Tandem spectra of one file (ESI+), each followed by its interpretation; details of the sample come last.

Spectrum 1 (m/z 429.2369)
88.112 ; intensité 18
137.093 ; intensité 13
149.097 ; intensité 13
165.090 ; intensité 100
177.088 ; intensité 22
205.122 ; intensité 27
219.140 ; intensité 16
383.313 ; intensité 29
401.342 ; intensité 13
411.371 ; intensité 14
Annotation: Low-mass fragments fit 149.097 C10H13O+, 88.112 C5H14N+. RT = 510 s

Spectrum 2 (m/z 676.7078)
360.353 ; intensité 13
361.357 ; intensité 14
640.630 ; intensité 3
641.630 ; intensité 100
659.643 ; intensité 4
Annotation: Likely inorganic or metal-containing ion. RT = 554 s

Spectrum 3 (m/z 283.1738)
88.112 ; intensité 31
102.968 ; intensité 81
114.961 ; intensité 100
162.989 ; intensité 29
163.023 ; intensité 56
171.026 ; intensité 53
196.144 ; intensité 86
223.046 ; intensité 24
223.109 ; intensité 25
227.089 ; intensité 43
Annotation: Low-mass fragments fit 88.112 C5H14N+. RT = 572 s

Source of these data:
Species: Homo sapiens
Study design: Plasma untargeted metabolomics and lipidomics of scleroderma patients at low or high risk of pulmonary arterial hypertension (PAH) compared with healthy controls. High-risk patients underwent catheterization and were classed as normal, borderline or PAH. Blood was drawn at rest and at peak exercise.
Material: plasma
Method: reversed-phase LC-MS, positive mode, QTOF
Clinical group: scleroderma with PAH
Treatment: peak exercise
Study: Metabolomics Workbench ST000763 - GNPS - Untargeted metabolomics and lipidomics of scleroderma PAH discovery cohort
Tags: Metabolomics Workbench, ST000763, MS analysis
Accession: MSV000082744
